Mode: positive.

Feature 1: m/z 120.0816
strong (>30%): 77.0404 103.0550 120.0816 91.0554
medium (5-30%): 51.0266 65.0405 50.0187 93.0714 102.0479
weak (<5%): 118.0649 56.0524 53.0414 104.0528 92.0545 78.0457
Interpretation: Ion formula C8H10N+; adduct and structure open. Possibly formed in the source. Observed at 1.5 min.

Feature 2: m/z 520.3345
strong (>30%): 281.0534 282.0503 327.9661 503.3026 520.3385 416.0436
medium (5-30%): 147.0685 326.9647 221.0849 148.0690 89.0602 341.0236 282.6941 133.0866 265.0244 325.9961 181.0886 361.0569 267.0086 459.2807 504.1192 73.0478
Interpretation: Ion formula probably C22H50NO12+. The call may need more than this one scan. Observed at 2.0 min.

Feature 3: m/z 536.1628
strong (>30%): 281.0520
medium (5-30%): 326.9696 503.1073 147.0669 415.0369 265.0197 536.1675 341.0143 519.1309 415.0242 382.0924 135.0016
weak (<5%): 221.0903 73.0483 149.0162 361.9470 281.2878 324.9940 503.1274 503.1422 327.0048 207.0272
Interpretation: Reads as siloxane background ion. (p = 0.95). Observed at 1.0 min.

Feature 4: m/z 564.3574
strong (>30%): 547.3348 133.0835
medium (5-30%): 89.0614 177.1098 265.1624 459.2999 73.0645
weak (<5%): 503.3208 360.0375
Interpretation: [M+NH4]+ of C24H50O13: dodecaethylene glycol, OCCOCCOCCOCCOCCOCCOCCOCCOCCOCCOCCOCCO. This scan alone may not settle the call. (p = 0.91). Observed at 1.9 min.
Candidates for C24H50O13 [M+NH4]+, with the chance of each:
- 0.91 dodecaethylene glycol, OCCOCCOCCOCCOCCOCCOCCOCCOCCOCCOCCOCCO
- 0.09 not listed
Fragment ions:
- m/z 547.3348 C24H51O13+ (loss of NH3)
- m/z 89.0614 C4H9O2+
- m/z 73.0645 C4H9O+

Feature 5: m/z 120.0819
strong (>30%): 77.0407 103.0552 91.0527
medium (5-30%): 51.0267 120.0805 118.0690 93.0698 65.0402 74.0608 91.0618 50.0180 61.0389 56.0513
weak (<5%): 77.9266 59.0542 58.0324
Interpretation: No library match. No confident formula. Neutral losses: NH3 to 103.0552. Low-mass fragments fit 103.0552 C8H7+, 65.0402 C5H5+. Observed at 1.3 min.

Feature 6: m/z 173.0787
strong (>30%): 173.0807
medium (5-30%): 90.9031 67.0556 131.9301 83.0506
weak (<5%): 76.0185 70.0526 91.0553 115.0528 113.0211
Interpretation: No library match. No confident formula. Observed at 1.3 min.

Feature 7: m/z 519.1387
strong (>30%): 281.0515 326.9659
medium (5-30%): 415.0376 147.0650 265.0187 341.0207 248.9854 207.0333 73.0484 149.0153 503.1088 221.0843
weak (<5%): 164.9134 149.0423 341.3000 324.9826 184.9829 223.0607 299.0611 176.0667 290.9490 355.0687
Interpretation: Reads as siloxane background ion. (p = 0.95). Observed at 1.1 min.

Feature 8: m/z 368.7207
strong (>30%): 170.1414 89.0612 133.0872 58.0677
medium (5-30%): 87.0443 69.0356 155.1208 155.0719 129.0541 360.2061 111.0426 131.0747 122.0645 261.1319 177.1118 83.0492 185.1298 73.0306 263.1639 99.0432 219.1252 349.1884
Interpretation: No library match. No confident formula. Low-mass fragments fit 89.0612 C4H9O2+, 87.0443 C4H7O2+. Observed at 2.1 min.

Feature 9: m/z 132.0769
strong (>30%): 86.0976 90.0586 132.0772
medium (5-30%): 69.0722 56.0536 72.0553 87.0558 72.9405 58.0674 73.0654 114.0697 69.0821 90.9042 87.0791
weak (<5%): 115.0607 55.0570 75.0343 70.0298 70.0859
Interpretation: Ion formula C4H10N3O2+; adduct and structure open. This scan alone may not settle the call. Much of the strong signal is not assigned to this ion. Observed at 0.9 min.

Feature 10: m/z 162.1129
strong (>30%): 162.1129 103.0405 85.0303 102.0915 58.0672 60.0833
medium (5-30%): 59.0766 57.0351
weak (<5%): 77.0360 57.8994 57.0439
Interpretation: Ion formula probably C7H16NO3+. This scan alone may not settle the call. Observed at 0.9 min.

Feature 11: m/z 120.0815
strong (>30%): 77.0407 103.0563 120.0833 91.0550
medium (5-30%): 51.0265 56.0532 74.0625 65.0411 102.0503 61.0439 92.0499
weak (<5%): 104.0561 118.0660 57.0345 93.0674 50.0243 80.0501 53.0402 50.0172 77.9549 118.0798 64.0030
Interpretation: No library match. No confident formula. Neutral losses: NH3 to 103.0563. Low-mass fragments fit 92.0499 C6H6N+, 91.0550 C7H7+. Observed at 1.2 min.

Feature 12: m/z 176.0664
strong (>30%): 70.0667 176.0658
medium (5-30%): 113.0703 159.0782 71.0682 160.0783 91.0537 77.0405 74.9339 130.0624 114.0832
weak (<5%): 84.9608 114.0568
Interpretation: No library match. Candidate ion formulas, none certain: C5H10N3O4+, score 0.43. Observed at 1.1 min.

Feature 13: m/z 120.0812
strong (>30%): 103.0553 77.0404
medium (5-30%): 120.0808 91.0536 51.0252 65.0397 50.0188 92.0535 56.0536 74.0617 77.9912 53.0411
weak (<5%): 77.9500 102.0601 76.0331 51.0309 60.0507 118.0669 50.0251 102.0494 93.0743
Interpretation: Ion formula probably C8H10N+. This scan alone may not settle the call. (p = 0.84). Observed at 1.4 min.
Fragment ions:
- m/z 120.0808 C8H10N+ precursor
- m/z 103.0553 C8H7+ (loss of NH3)
- m/z 91.0536 C7H7+ (loss of CH3N)
- m/z 65.0397 C5H5+ (loss of C3H5N)

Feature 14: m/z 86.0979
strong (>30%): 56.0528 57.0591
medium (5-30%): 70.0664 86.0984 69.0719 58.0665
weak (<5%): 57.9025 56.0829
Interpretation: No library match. No confident formula. Low-mass fragments fit 70.0664 C4H8N+, 58.0665 C3H8N+. Observed at 1.0 min.

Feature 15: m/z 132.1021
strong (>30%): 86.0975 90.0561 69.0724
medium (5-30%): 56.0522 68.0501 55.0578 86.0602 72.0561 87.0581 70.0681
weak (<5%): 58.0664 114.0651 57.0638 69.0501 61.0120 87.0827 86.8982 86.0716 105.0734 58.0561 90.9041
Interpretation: Tentatively Isoleucine, CCC(C)C(N)C(=O)O or a related isomer (C6H13NO2, [M+H]+). Likely class: Carboxylic acids and derivatives. This scan alone may not settle the call. (p = 0.65). Observed at 0.9 min.
Candidates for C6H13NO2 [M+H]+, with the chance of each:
- 0.65 Isoleucine, CCC(C)C(N)C(=O)O
- 0.35 not listed
Fragment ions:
- m/z 90.0561 C3H8NO2+ (loss of C3H6)
- m/z 86.0975 C5H12N+ (loss of CH2O2)
- m/z 86.0602 C4H8NO+ (loss of C2H6O)
- m/z 68.0501 C4H6N+ (loss of C2H8O2)
- m/z 58.0664 C3H8N+ (loss of C3H6O2)

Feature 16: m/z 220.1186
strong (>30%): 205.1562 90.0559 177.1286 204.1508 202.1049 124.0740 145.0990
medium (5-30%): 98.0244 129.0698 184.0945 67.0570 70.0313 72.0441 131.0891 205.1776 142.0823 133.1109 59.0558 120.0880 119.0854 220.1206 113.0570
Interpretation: Ion formula probably C9H18NO5+. Much of the strong signal is not assigned to this ion. Observed at 1.9 min.

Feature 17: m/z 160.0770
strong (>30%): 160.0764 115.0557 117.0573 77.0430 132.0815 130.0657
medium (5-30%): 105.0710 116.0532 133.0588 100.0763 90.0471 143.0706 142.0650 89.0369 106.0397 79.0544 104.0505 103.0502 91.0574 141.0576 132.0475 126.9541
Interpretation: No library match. No confident formula. Neutral losses: CH3NO to 115.0557. Low-mass fragments fit 132.0815 C9H10N+, 130.0657 C9H8N+, 115.0557 C9H7+, 105.0710 C8H9+, 104.0505 C7H6N+, 79.0544 C6H7+. Observed at 1.3 min.

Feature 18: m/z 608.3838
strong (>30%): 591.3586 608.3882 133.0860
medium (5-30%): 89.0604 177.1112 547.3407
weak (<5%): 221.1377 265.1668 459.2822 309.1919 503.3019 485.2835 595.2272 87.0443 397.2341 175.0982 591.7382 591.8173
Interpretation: [M+NH4]+ of C26H54O14, probably HO-PEG13-OH, OCCOCCOCCOCCOCCOCCOCCOCCOCCOCCOCCOCCOCCO. (p = 0.83). Observed at 2.0 min.
Candidates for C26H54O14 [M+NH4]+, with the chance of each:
- 0.83 HO-PEG13-OH, OCCOCCOCCOCCOCCOCCOCCOCCOCCOCCOCCOCCOCCO
- 0.17 not listed
Fragment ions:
- m/z 608.3882 C26H58NO14+ precursor
- m/z 591.3586 C26H55O14+ (loss of NH3)
- m/z 265.1668 C12H25O6+
- m/z 221.1377 C10H21O5+
- m/z 133.0860 C6H13O3+
- m/z 89.0604 C4H9O2+

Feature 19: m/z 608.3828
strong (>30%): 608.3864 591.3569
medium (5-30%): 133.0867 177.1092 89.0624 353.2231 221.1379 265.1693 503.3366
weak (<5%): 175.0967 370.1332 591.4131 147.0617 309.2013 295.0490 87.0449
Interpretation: Tentatively HO-PEG13-OH, OCCOCCOCCOCCOCCOCCOCCOCCOCCOCCOCCOCCOCCO (C26H54O14, [M+NH4]+). (p = 0.68). Observed at 1.9 min.
Candidates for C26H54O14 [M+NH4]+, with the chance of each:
- 0.68 HO-PEG13-OH, OCCOCCOCCOCCOCCOCCOCCOCCOCCOCCOCCOCCOCCO
- 0.32 not listed
Fragment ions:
- m/z 608.3864 C26H58NO14+ precursor
- m/z 591.3569 C26H55O14+ (loss of NH3)
- m/z 221.1379 C10H21O5+
- m/z 175.0967 C8H15O4+
- m/z 133.0867 C6H13O3+

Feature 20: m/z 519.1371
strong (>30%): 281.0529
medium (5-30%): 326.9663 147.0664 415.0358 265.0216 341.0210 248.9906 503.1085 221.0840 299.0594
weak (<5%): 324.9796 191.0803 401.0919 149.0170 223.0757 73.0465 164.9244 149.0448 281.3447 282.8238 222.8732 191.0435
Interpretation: Reads as siloxane background ion. (p = 0.95). Observed at 1.1 min.

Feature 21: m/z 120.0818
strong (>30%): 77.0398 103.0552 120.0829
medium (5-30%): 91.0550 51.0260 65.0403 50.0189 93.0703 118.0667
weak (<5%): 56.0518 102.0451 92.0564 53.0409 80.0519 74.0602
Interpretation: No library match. No confident formula. Neutral losses: NH3 to 103.0552. Low-mass fragments fit 118.0667 C8H8N+, 103.0552 C8H7+, 93.0703 C7H9+, 91.0550 C7H7+, 77.0398 C6H5+. Observed at 1.4 min.

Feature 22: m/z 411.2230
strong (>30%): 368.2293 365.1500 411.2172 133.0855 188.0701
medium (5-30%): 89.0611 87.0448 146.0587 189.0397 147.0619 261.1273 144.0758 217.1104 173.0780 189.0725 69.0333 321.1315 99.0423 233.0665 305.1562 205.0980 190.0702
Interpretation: Ion formula probably C18H35O10+. This scan alone may not settle the call. Observed at 2.1 min.

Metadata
Organism or sample type: Homo sapiens
Acquired on: Q-Tof Premier
Study design: Serum metabolomics of human samples analysed by LC-MS on a Q-Tof Premier.
Method: Q-Tof Premier
Material: serum
Data set: serum metabolomics
